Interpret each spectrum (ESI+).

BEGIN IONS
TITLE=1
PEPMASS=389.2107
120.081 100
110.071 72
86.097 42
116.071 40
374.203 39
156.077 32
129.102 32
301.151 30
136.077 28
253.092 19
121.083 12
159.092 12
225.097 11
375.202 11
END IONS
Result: By mass alone: 136.077 C8H10NO+, 120.081 C8H10N+, 116.071 C5H10NO2+, 86.097 C5H12N+. Retention time: 3.5 min.

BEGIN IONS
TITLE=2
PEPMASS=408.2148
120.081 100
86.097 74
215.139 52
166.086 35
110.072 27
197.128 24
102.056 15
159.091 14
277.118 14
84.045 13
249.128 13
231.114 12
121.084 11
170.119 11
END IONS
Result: C20H30N3O6+; most likely C20H29N3O6 as [M+H]+. No structure assigned. Confidence 0.95. Retention time: 3.5 min.
Chance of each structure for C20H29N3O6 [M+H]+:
- Ile-Glu-Phe, CCC(C)C(N)C(=O)NC(CCC(=O)O)C(=O)NC(Cc1ccccc1)C(=O)O: 17%
- Leu-Glu-Phe, CC(C)CC(N)C(=O)NC(CCC(=O)O)C(=O)NC(Cc1ccccc1)C(=O)O: 13%
- other: 70%
Peak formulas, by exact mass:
- 84.045 = C4H6NO+
- 86.097 = C5H12N+
- 102.056 = C4H8NO2+
- 110.072 = C5H8N3+
- 120.081 = C8H10N+
- 159.091 = C10H11N2+
- 170.119 = C9H16NO2+
- 197.128 = C10H17N2O2+
- 215.139 = C10H19N2O3+
- 231.114 = C13H15N2O2+
- 249.128 = C18H17O+
- 277.118 = C14H17N2O4+

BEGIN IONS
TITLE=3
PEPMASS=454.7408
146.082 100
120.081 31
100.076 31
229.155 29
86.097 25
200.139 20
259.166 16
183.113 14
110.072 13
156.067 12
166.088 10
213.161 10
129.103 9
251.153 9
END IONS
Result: By mass alone: 156.067 C7H10NO3+, 146.082 C6H12NO3+, 129.103 C6H13N2O+, 120.081 C8H10N+, 100.076 C5H10NO+, 86.097 C5H12N+. Retention time: 3.5 min.

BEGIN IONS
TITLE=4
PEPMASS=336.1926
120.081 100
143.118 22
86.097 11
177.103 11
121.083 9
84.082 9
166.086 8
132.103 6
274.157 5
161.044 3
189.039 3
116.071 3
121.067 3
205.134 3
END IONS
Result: [M+H]+ of C17H25N3O4; a weak lead is Gly-Leu-Phe, CC(C)CC(NC(=O)CN)C(=O)NC(Cc1ccccc1)C(=O)O or something close to it. Confidence 0.52. Retention time: 3.5 min.
Chance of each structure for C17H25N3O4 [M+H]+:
- Gly-Leu-Phe, CC(C)CC(NC(=O)CN)C(=O)NC(Cc1ccccc1)C(=O)O: 19%
- Leu-Gly-Phe, CC(C)CC(N)C(=O)NCC(=O)NC(Cc1ccccc1)C(=O)O: 6%
- Gly-Ile-Phe, CCC(C)C(NC(=O)CN)C(=O)NC(Cc1ccccc1)C(=O)O: 6%
- Gly-Phe-Leu, CC(C)CC(NC(=O)C(Cc1ccccc1)NC(=O)CN)C(=O)O: 3%
- other: 66%
Peak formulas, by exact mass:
- 86.097 = C5H12N+
- 120.081 = C8H10N+
- 132.103 = C6H14NO2+
- 143.118 = C7H15N2O+
- 166.086 = C9H12NO2+
- 177.103 = C10H13N2O+
- 274.157 = C15H20N3O2+

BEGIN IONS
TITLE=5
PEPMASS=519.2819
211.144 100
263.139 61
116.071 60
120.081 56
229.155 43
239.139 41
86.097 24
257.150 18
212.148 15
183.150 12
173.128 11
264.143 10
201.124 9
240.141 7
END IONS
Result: C26H39N4O7+; most likely C26H38N4O7 as [M+H]+. No structure assigned. Confidence 0.89. Retention time: 3.5 min.
Peak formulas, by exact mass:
- 86.097 = C5H12N+
- 116.071 = C5H10NO2+
- 120.081 = C8H10N+
- 173.128 = C8H17N2O2+
- 183.150 = C10H19N2O+
- 201.124 = C9H17N2O3+
- 211.144 = C11H19N2O2+
- 229.155 = C11H21N2O3+
- 239.139 = C12H19N2O3+
- 257.150 = C12H21N2O4+
- 263.139 = C14H19N2O3+

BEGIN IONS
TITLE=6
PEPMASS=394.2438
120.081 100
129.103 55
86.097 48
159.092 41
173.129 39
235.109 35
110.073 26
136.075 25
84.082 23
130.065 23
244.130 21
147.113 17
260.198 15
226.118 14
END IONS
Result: By mass alone: 147.113 C6H15N2O2+, 130.065 C9H8N+, 129.103 C6H13N2O+, 120.081 C8H10N+, 86.097 C5H12N+, 84.082 C5H10N+. Retention time: 3.5 min.

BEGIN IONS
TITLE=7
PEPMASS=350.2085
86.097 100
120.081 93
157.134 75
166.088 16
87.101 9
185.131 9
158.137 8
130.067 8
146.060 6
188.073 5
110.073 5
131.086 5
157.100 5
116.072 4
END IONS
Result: [M+H]+ of C18H27N3O4; a weak lead is Ile-Ala-Phe, CCC(C)C(N)C(=O)NC(C)C(=O)NC(Cc1ccccc1)C(=O)O or something close to it. Confidence 0.68. Retention time: 3.5 min.
Chance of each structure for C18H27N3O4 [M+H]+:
- Ile-Ala-Phe, CCC(C)C(N)C(=O)NC(C)C(=O)NC(Cc1ccccc1)C(=O)O: 68%
- Leu-Ala-Phe, CC(C)CC(N)C(=O)NC(C)C(=O)NC(Cc1ccccc1)C(=O)O: 6%
- other: 26%
Peak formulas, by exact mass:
- 86.097 = C5H12N+
- 120.081 = C8H10N+
- 131.086 = C10H11+
- 146.060 = C9H8NO+
- 157.134 = C8H17N2O+
- 166.088 = C9H12NO2+

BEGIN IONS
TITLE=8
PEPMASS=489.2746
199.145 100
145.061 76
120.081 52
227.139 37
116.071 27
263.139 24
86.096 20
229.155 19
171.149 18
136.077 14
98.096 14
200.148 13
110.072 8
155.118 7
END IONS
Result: Formula candidates: C30H37N2O4+ (90% of fragment height). By mass alone: 136.077 C8H10NO+, 120.081 C8H10N+, 116.071 C5H10NO2+, 98.096 C6H12N+, 86.096 C5H12N+. Retention time: 3.5 min.

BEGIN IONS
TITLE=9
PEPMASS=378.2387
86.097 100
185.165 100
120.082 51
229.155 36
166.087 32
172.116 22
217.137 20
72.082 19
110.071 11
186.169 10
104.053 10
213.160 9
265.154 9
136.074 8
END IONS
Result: [M+H]+ of C20H31N3O4; a weak lead is Val-Ile-Phe, CCC(C)C(NC(=O)C(N)C(C)C)C(=O)NC(Cc1ccccc1)C(=O)O or something close to it. Class: Polypeptides. Confidence 0.52. Retention time: 3.5 min.
Chance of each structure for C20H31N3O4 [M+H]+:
- Val-Leu-Phe, CC(C)CC(NC(=O)C(N)C(C)C)C(=O)NC(Cc1ccccc1)C(=O)O: 19%
- Val-Ile-Phe, CCC(C)C(NC(=O)C(N)C(C)C)C(=O)NC(Cc1ccccc1)C(=O)O: 8%
- other: 73%
Peak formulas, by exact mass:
- 72.082 = C4H10N+
- 86.097 = C5H12N+
- 110.071 = C5H8N3+
- 120.082 = C8H10N+
- 166.087 = C9H12NO2+
- 185.165 = C10H21N2O+
- 213.160 = C11H21N2O2+
- 229.155 = C11H21N2O3+
- 265.154 = C14H21N2O3+

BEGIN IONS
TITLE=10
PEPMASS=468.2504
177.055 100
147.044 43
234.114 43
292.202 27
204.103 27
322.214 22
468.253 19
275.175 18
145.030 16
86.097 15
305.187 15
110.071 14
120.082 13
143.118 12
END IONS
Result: [M+H]+ of C26H33N3O5; a weak lead is COc1cc(C=CC(=O)NCCCCNCCCNC(=O)C=Cc2ccc(O)cc2)ccc1O or something close to it. Confidence 0.52. Retention time: 3.6 min.
Chance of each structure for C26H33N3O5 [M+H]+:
- COc1cc(C=CC(=O)NCCCCNCCCNC(=O)C=Cc2ccc(O)cc2)ccc1O: 6%
- COc1cc(C=CC(=O)NCCCNCCCCNC(=O)C=Cc2ccc(O)cc2)ccc1O: 5%
- COc1cc(C=CC(=O)N(CCCCN)CCCNC(=O)C=Cc2ccc(O)cc2)ccc1O: 4%
- COc1cc(C=CC(=O)N(CCCN)CCCCNC(=O)C=Cc2ccc(O)cc2)ccc1O: 4%
- COc1cc(C=CC(=O)NCCCN(CCCCN)C(=O)C=Cc2ccc(O)cc2)ccc1O: 3%
- other: 78%
Peak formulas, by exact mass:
- 86.097 = C5H12N+
- 110.071 = C5H8N3+
- 120.082 = C8H10N+
- 143.118 = C7H15N2O+
- 147.044 = C9H7O2+
- 177.055 = C10H9O3+
- 204.103 = C12H14NO2+
- 234.114 = C13H16NO3+
- 275.175 = C16H23N2O2+
- 292.202 = C16H26N3O2+
- 305.187 = C17H25N2O3+
- 322.214 = C17H28N3O3+
- 468.253 = C26H34N3O5+ precursor

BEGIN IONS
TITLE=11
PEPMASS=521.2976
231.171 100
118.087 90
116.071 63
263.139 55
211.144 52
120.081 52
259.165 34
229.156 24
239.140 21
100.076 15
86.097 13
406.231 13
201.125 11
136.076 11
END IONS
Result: Best ion formula, uncertain: C26H41N4O7+. Confidence 0.51. Retention time: 3.6 min.
Peak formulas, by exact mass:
- 86.097 = C5H12N+
- 100.076 = C5H10NO+
- 116.071 = C5H10NO2+
- 118.087 = C5H12NO2+
- 120.081 = C8H10N+
- 136.076 = C8H10NO+
- 201.125 = C9H17N2O3+
- 211.144 = C11H19N2O2+
- 229.156 = C11H21N2O3+
- 231.171 = C11H23N2O3+
- 239.140 = C12H19N2O3+
- 259.165 = C12H23N2O4+
- 263.139 = C14H19N2O3+

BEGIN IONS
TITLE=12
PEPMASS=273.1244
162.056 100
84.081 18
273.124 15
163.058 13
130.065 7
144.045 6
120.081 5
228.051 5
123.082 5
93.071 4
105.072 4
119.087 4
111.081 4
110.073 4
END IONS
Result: Formula candidates: C15H17N2O3+ (78% of fragment height). By mass alone: 130.065 C9H8N+, 120.081 C8H10N+, 84.081 C5H10N+. Retention time: 3.6 min.

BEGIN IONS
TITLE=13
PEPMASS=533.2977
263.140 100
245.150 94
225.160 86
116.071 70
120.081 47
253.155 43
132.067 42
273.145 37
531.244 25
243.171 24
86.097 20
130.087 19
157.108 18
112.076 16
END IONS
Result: Best ion formula, uncertain: C27H41N4O7+. Confidence 0.58. Retention time: 3.6 min.
Peak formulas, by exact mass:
- 86.097 = C5H12N+
- 112.076 = C6H10NO+
- 116.071 = C5H10NO2+
- 120.081 = C8H10N+
- 130.087 = C6H12NO2+
- 157.108 = C6H13N4O+
- 225.160 = C12H21N2O2+
- 243.171 = C12H23N2O3+
- 245.150 = C11H21N2O4+
- 253.155 = C13H21N2O3+
- 263.140 = C14H19N2O3+
- 273.145 = C12H21N2O5+

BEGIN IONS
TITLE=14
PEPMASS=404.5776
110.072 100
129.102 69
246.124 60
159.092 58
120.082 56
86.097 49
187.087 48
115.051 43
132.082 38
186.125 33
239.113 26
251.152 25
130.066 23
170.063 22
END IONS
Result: By mass alone: 159.092 C10H11N2+, 120.082 C8H10N+, 115.051 C4H7N2O2+, 86.097 C5H12N+. Retention time: 3.6 min.

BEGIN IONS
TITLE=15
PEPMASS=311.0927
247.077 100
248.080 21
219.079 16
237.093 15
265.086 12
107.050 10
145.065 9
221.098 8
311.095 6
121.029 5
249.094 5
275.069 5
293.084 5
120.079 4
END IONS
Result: C18H15O5+; most likely C18H14O5 as [M+H]+. No structure assigned. Confidence 0.87. Retention time: 3.6 min.
Peak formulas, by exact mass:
- 107.050 = C7H7O+
- 121.029 = C7H5O2+
- 145.065 = C10H9O+
- 221.098 = C16H13O+
- 237.093 = C16H13O2+
- 247.077 = C17H11O2+
- 265.086 = C17H13O3+
- 275.069 = C18H11O3+
- 311.095 = C18H15O5+ precursor

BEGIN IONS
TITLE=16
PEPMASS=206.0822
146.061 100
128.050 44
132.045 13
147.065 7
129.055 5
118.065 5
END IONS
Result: Tentatively Methyl oxindole-3-acetate, COC(=O)CC1C(=O)Nc2ccccc21 (C11H11NO3, [M+H]+). Class: Indoles and derivatives. Confidence 0.70. Retention time: 3.7 min.
Chance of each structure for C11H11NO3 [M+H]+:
- Methyl oxindole-3-acetate, COC(=O)CC1C(=O)Nc2ccccc21: 70%
- 2-(4-oxo-2,3-dihydro-1H-quinolin-2-yl)acetic acid, O=C(O)CC1CC(=O)c2ccccc2N1: 4%
- other: 26%
Peak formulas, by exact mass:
- 118.065 = C8H8N+
- 128.050 = C9H6N+
- 132.045 = C8H6NO+
- 146.061 = C9H8NO+

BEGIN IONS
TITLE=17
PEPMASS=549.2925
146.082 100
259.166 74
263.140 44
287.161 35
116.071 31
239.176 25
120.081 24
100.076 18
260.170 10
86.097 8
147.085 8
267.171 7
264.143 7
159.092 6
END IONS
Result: Best ion formula, uncertain: C27H41N4O8+. Confidence 0.63. Retention time: 3.7 min.
Peak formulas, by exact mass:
- 86.097 = C5H12N+
- 100.076 = C5H10NO+
- 116.071 = C5H10NO2+
- 120.081 = C8H10N+
- 146.082 = C6H12NO3+
- 159.092 = C10H11N2+
- 239.176 = C13H23N2O2+
- 259.166 = C12H23N2O4+
- 263.140 = C14H19N2O3+
- 267.171 = C14H23N2O3+
- 287.161 = C13H23N2O5+

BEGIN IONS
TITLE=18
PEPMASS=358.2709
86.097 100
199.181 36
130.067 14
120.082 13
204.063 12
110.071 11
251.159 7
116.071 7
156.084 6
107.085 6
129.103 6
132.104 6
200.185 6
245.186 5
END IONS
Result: [M+H]+ of C18H35N3O4; a weak lead is Leu-leu-leu, CC(C)CC(N)C(=O)NC(CC(C)C)C(=O)NC(CC(C)C)C(=O)O or something close to it. Confidence 0.51. Retention time: 3.7 min.
Chance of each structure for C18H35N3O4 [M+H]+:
- Leu-leu-leu, CC(C)CC(N)C(=O)NC(CC(C)C)C(=O)NC(CC(C)C)C(=O)O: 19%
- Ile-Ile-Ile, CCC(C)C(N)C(=O)NC(C(=O)NC(C(=O)O)C(C)CC)C(C)CC: 5%
- other: 76%
Peak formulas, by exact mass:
- 86.097 = C5H12N+
- 107.085 = C8H11+
- 110.071 = C5H8N3+
- 116.071 = C5H10NO2+
- 120.082 = C8H10N+
- 129.103 = C6H13N2O+
- 199.181 = C11H23N2O+
- 245.186 = C12H25N2O3+

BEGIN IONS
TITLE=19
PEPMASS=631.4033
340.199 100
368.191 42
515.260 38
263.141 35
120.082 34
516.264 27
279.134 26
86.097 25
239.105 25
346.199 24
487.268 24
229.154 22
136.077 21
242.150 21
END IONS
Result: C29H55N6O9+; most likely C29H54N6O9 as [M+H]+. No structure assigned. A better scan would help confirm this. Confidence 0.77. Retention time: 3.7 min.
Peak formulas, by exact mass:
- 86.097 = C5H12N+
- 120.082 = C8H10N+
- 136.077 = C8H10NO+
- 229.154 = C11H21N2O3+
- 239.105 = C12H11N6+
- 242.150 = C11H20N3O3+
- 263.141 = C14H19N2O3+
- 279.134 = C14H19N2O4+
- 346.199 = C15H28N3O6+
- 487.268 = C23H39N2O9+
- 515.260 = C22H37N5O9+•

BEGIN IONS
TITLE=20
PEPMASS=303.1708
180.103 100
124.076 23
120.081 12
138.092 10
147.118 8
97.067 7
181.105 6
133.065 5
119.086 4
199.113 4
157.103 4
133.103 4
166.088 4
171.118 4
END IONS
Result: C17H23N2O3+; most likely C17H22N2O3 as [M+H]+. No structure assigned. Confidence 0.79. Retention time: 3.7 min.
Peak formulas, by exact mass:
- 119.086 = C9H11+
- 120.081 = C8H10N+
- 124.076 = C7H10NO+
- 133.065 = C9H9O+
- 138.092 = C8H12NO+
- 180.103 = C10H14NO2+
- 199.113 = C14H15O+

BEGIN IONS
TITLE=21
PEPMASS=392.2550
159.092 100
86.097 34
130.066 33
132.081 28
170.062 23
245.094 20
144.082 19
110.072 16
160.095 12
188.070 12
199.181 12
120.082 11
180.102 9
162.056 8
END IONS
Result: C21H34N3O4+; most likely C21H33N3O4 as [M+H]+. No structure assigned. Confidence 0.87. Retention time: 3.7 min.
Chance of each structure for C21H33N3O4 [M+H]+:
- Leu-Leu-Phe, CC(C)CC(N)C(=O)NC(CC(C)C)C(=O)NC(Cc1ccccc1)C(=O)O: 8%
- Ile-Leu-Phe, CCC(C)C(N)C(=O)NC(CC(C)C)C(=O)NC(Cc1ccccc1)C(=O)O: 4%
- Leu-Ile-Phe, CCC(C)C(NC(=O)C(N)CC(C)C)C(=O)NC(Cc1ccccc1)C(=O)O: 3%
- other: 85%
Peak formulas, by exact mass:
- 86.097 = C5H12N+
- 110.072 = C5H8N3+
- 120.082 = C8H10N+
- 130.066 = C9H8N+
- 132.081 = C9H10N+
- 159.092 = C10H11N2+
- 162.056 = C9H8NO2+
- 180.102 = C10H14NO2+
- 188.070 = C11H10NO2+
- 199.181 = C11H23N2O+

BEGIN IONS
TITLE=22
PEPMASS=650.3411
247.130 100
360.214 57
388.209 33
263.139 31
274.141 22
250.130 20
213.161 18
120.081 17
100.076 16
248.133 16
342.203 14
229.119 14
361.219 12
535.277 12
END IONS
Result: C31H48N5O10+; most likely C31H47N5O10 as [M+H]+. No structure assigned. Class: Carboxylic acids and derivatives. Confidence 0.80. Retention time: 3.7 min.
Peak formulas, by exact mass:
- 100.076 = C5H10NO+
- 120.081 = C8H10N+
- 213.161 = C11H21N2O2+
- 229.119 = C10H17N2O4+
- 247.130 = C10H19N2O5+
- 263.139 = C14H19N2O3+
- 274.141 = C11H20N3O5+
- 342.203 = C16H28N3O5+
- 360.214 = C16H30N3O6+
- 388.209 = C17H30N3O7+
- 535.277 = C26H39N4O8+

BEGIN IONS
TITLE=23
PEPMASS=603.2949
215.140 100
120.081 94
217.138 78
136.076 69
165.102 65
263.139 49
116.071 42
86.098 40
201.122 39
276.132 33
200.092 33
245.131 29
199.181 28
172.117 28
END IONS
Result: By mass alone: 120.081 C8H10N+, 116.071 C5H10NO2+. Retention time: 3.8 min.

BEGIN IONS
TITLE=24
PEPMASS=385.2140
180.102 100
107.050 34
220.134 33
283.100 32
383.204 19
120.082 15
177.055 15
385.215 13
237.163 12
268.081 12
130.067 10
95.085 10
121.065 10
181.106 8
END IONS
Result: Ion formula C22H29N2O4+; adduct and structure open. A better scan would help confirm this. Confidence 0.91. Retention time: 3.8 min.
Peak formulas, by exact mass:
- 95.085 = C7H11+
- 107.050 = C7H7O+
- 120.082 = C8H10N+
- 121.065 = C8H9O+
- 177.055 = C10H9O3+
- 180.102 = C10H14NO2+
- 220.134 = C13H18NO2+
- 385.215 = C22H29N2O4+ precursor

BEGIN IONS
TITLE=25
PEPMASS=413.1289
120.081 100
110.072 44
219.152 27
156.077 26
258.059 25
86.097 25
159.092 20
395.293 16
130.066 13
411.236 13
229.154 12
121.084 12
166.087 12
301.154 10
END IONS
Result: By mass alone: 159.092 C10H11N2+, 130.066 C9H8N+, 120.081 C8H10N+, 86.097 C5H12N+. Retention time: 3.8 min.

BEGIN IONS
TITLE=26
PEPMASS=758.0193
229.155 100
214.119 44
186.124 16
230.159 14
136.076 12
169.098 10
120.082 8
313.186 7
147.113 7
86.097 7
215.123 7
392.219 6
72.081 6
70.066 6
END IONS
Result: By mass alone: 120.082 C8H10N+, 86.097 C5H12N+, 72.081 C4H10N+, 70.066 C4H8N+. Retention time: 3.8 min.

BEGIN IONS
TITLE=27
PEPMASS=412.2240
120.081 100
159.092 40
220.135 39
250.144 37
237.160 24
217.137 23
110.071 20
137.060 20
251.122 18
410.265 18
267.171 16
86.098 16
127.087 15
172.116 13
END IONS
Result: By mass alone: 159.092 C10H11N2+, 120.081 C8H10N+, 110.071 C5H8N3+. Retention time: 3.8 min.

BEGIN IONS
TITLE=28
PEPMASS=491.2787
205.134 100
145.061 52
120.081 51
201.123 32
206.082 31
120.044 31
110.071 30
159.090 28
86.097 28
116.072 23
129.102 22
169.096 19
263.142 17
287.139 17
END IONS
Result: By mass alone: 145.061 C5H9N2O3+, 120.081 C8H10N+, 116.072 C5H10NO2+, 86.097 C5H12N+. Retention time: 3.8 min.

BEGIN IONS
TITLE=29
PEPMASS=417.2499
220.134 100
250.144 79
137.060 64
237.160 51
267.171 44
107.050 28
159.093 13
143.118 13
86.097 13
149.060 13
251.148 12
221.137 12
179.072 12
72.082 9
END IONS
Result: C22H33N4O4+; most likely C22H32N4O4 as [M+H]+. No structure assigned. A better scan would help confirm this. Confidence 0.93. Retention time: 3.8 min.
Chance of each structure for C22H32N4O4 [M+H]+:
- CC(C)CC(NC(=O)C(Cc1c[nH]c2ccccc12)NC(=O)C(N)C(C)C)C(=O)O: 7%
- CCC(C)C(NC(=O)C(Cc1c[nH]c2ccccc12)NC(=O)C(N)C(C)C)C(=O)O: 4%
- other: 89%
Peak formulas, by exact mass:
- 72.082 = C4H10N+
- 86.097 = C5H12N+
- 107.050 = C7H7O+
- 137.060 = C8H9O2+
- 143.118 = C7H15N2O+
- 149.060 = C9H9O2+
- 159.093 = C10H11N2+
- 179.072 = C10H11O3+
- 220.134 = C13H18NO2+
- 237.160 = C13H21N2O2+
- 250.144 = C14H20NO3+
- 267.171 = C14H23N2O3+

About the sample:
Sample origin: Mus musculus
Instrument: maXis
Preparation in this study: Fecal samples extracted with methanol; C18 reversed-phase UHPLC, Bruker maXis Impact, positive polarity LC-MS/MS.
Run details: extract: methanol; material: feces; method: C18 RP-UHPLC, positive mode, maXis Impact
Title: SEED Mouse Fecal
